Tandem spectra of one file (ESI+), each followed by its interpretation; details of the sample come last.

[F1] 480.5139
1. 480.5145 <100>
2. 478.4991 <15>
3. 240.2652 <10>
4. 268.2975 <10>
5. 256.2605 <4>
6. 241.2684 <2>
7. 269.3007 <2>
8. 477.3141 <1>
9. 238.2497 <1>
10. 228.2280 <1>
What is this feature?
Tentative composition C32H66NO+. RT 748 s.

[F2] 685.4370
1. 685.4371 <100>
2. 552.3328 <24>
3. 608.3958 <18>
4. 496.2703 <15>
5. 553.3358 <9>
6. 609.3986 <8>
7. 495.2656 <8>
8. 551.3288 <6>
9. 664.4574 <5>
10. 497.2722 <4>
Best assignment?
Likely formula C42H63O4P ([M+Na]+, ion C42H63NaO4P+). Confidence 0.75. RT 708 s.
Peak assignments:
685.4371 = precursor
608.3958 = C36H58NaO4P+•
552.3328 = C32H50NaO4P+•
551.3288 = C34H48O4P+
496.2703 = C28H42NaO4P+•
495.2656 = C30H40O4P+
Possible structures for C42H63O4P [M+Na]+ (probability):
Tris(2,4-di-tert-butylphenyl)phosphate, CC(C)(C)c1ccc(OP(=O)(Oc2ccc(C(C)(C)C)cc2C(C)(C)C)Oc2ccc(C(C)(C)C)cc2C(C)(C)C)c(C(C)(C)C)c1: 0.30
not listed: 0.70

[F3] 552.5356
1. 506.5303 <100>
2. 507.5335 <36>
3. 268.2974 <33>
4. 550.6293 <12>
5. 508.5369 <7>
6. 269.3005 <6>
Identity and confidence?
Likely formula C35H69NO3 ([M+H]+, ion C35H70NO3+). Confidence 0.79. RT 794 s.
Peak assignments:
506.5303 = C34H68NO+ (loss of CH2O2)

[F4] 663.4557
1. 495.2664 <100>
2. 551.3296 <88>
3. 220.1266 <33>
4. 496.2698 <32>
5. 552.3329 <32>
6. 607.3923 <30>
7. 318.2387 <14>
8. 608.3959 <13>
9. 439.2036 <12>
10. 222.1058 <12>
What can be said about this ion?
[M+H]+ of C42H63O4P, probably Tris(2,4-di-tert-butylphenyl)phosphate, CC(C)(C)c1ccc(OP(=O)(Oc2ccc(C(C)(C)C)cc2C(C)(C)C)Oc2ccc(C(C)(C)C)cc2C(C)(C)C)c(C(C)(C)C)c1. Likely class: Organic phosphoric acids and derivatives. Confidence 0.80. RT 703 s.
Peak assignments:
607.3923 = C38H56O4P+ (loss of C4H8)
551.3296 = C34H48O4P+
495.2664 = C30H40O4P+
439.2036 = C26H32O4P+
Possible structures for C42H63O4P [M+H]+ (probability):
Tris(2,4-di-tert-butylphenyl)phosphate, CC(C)(C)c1ccc(OP(=O)(Oc2ccc(C(C)(C)C)cc2C(C)(C)C)Oc2ccc(C(C)(C)C)cc2C(C)(C)C)c(C(C)(C)C)c1: 0.80
not listed: 0.20

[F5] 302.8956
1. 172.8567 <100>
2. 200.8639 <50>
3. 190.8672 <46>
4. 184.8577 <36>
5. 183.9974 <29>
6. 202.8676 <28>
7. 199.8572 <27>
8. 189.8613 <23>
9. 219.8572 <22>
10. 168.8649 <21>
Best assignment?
Reads as inorganic or metal-containing ion. Confidence 0.65. RT 856 s.

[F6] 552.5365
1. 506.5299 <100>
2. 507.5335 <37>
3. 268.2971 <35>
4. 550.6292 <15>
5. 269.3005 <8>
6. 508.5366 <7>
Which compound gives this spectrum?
Likely formula C35H69NO3 ([M+H]+, ion C35H70NO3+). Confidence 0.79. RT 791 s.
Peak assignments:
506.5299 = C34H68NO+ (loss of CH2O2)

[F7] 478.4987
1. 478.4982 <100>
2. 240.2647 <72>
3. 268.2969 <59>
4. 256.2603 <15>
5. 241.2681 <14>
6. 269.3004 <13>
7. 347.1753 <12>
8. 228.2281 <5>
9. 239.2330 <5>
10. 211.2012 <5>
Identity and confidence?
Tentative composition C32H64NO+. Some main peaks are unassigned, so the spectrum may be mixed. RT 761 s.

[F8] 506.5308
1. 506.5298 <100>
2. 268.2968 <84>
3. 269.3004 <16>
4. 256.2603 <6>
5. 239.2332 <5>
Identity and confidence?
Tentative composition C34H68NO+. Some main peaks are unassigned, so the spectrum may be mixed. RT 760 s.

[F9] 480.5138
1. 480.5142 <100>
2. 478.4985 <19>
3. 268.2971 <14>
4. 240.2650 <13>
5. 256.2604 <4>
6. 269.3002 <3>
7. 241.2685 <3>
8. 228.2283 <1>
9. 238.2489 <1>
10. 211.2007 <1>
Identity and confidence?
Tentative composition C32H66NO+. RT 752 s.

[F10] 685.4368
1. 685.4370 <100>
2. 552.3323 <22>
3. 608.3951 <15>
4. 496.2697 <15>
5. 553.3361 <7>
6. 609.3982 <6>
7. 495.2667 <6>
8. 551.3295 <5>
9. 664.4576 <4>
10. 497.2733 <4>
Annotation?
Likely formula C42H63O4P ([M+Na]+, ion C42H63NaO4P+). Confidence 0.76. RT 714 s.
Peak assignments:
685.4370 = precursor
608.3951 = C36H58NaO4P+•
552.3323 = C32H50NaO4P+•
551.3295 = C34H48O4P+
495.2667 = C30H40O4P+
Possible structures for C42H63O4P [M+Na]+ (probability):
Tris(2,4-di-tert-butylphenyl)phosphate, CC(C)(C)c1ccc(OP(=O)(Oc2ccc(C(C)(C)C)cc2C(C)(C)C)Oc2ccc(C(C)(C)C)cc2C(C)(C)C)c(C(C)(C)C)c1: 0.30
not listed: 0.70

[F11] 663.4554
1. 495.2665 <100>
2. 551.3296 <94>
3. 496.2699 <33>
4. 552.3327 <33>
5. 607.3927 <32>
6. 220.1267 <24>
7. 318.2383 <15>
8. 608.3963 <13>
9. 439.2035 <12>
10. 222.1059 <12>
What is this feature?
[M+H]+ of C42H63O4P, probably Tris(2,4-di-tert-butylphenyl)phosphate, CC(C)(C)c1ccc(OP(=O)(Oc2ccc(C(C)(C)C)cc2C(C)(C)C)Oc2ccc(C(C)(C)C)cc2C(C)(C)C)c(C(C)(C)C)c1. Likely class: Organic phosphoric acids and derivatives. Confidence 0.80. RT 701 s.
Peak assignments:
607.3927 = C38H56O4P+ (loss of C4H8)
551.3296 = C34H48O4P+
495.2665 = C30H40O4P+
439.2035 = C26H32O4P+
Possible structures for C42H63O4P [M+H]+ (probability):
Tris(2,4-di-tert-butylphenyl)phosphate, CC(C)(C)c1ccc(OP(=O)(Oc2ccc(C(C)(C)C)cc2C(C)(C)C)Oc2ccc(C(C)(C)C)cc2C(C)(C)C)c(C(C)(C)C)c1: 0.80
not listed: 0.20

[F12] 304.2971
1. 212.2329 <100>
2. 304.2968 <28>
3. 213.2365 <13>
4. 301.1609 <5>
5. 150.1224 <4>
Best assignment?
Tentative composition C21H38N+. This scan alone may not settle the call. Some main peaks are unassigned, so the spectrum may be mixed. RT 839 s.

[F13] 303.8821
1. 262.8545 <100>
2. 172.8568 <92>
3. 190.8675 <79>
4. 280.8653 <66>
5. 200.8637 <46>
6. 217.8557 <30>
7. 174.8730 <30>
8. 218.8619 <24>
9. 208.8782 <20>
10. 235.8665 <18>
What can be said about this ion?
Reads as inorganic or metal-containing ion. Confidence 0.80. RT 863 s.

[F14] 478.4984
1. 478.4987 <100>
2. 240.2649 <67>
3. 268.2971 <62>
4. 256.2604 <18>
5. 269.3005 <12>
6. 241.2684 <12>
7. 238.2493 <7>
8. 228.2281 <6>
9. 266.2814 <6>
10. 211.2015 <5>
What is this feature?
Tentative composition C32H64NO+. Some main peaks are unassigned, so the spectrum may be mixed. RT 754 s.

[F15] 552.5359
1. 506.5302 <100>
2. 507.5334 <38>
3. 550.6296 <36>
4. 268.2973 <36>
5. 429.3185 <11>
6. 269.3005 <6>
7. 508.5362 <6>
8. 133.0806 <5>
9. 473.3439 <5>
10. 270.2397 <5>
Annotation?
Likely formula C35H69NO3 ([M+H]+, ion C35H70NO3+). RT 782 s.

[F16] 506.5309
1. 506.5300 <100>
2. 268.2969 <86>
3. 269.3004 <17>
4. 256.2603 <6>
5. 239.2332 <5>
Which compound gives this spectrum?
Tentative composition C34H68NO+. Some main peaks are unassigned, so the spectrum may be mixed. RT 767 s.

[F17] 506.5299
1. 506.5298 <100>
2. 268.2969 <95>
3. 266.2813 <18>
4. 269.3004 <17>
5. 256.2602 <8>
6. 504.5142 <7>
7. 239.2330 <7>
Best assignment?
Tentative composition C34H68NO+. Some main peaks are unassigned, so the spectrum may be mixed. RT 719 s.

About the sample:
Source: Aspergillus terreus
Instrument: impact II
Strain: NIH2624
Medium: YPD
Extract: butanol
Method: impact II
Study: Aspergillus terreus NIH2624 in different media
